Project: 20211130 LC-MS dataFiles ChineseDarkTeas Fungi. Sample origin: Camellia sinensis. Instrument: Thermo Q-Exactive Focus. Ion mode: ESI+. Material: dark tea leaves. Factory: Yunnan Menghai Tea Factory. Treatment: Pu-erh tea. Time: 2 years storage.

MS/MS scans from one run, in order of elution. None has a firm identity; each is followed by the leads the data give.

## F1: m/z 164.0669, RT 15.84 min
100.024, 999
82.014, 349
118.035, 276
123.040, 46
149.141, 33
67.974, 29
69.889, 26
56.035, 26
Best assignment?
Reads as magnesium adduct ion (MgC6H10N3O+).

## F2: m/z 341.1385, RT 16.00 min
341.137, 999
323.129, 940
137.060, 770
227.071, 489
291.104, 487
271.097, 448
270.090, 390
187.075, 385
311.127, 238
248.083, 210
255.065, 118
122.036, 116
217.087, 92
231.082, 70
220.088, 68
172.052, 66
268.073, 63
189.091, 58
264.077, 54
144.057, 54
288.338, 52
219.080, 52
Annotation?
Composition C20H21O5+; not identified further. This scan alone may not settle the call.
Peaks: 341.137 = C20H21O5+ precursor; 323.129 = C20H19O4+ (loss of H2O); 271.097 = C16H15O4+ (loss of C4H6O); 270.090 = C16H14O4+•; 255.065 = C15H11O4+ (loss of C5H10O); 248.083 = C17H12O2+•; 231.082 = C17H11O+; 227.071 = C14H11O3+; 217.087 = C13H13O3+; 189.091 = C12H13O2+; 187.075 = C12H11O2+; 137.060 = C8H9O2+; 122.036 = C7H6O2+•

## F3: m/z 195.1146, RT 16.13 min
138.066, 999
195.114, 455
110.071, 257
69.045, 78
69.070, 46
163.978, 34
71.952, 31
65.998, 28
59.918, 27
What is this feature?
Small ions: 69.045 C3H5N2+.

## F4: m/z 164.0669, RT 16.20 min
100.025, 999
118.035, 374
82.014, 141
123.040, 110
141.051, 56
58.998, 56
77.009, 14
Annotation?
Reads as magnesium adduct ion (MgC6H10N3O+).

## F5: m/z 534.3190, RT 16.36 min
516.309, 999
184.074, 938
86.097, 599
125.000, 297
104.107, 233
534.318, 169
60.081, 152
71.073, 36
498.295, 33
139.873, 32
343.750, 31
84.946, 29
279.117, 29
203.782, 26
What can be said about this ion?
Probably PC 18:2, C26H48NO8P, as [M+H]+.
Peaks: 534.318 = C26H49NO8P+ precursor; 516.309 = C26H47NO7P+ (loss of H2O); 184.074 = C5H15NO4P+; 125.000 = C2H6O4P+; 104.107 = C5H14NO+; 86.097 = C5H12N+; 60.081 = C3H10N+

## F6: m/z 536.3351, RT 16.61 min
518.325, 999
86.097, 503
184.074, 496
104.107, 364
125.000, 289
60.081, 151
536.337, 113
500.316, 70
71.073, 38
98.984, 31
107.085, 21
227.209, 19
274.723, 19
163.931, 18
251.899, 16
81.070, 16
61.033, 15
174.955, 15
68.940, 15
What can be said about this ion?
Tentatively the lipid LPC 18:2;O (C26H50NO8P, [M+H]+).
Peaks: 536.337 = C26H51NO8P+ precursor; 518.325 = C26H49NO7P+ (loss of H2O); 184.074 = C5H15NO4P+; 125.000 = C2H6O4P+; 104.107 = C5H14NO+; 86.097 = C5H12N+; 60.081 = C3H10N+

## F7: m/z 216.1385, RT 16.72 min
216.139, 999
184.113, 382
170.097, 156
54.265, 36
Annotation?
C14H18NO+; most likely C14H17NO as [M+H]+. No structure assigned.
Peaks: 216.139 = C14H18NO+ precursor; 184.113 = C13H14N+ (loss of CH4O); 170.097 = C12H12N+ (loss of C2H6O)

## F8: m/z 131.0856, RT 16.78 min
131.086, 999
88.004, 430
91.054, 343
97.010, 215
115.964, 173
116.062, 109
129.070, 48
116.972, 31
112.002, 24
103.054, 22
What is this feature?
Best ion formula, uncertain: C10H11+.
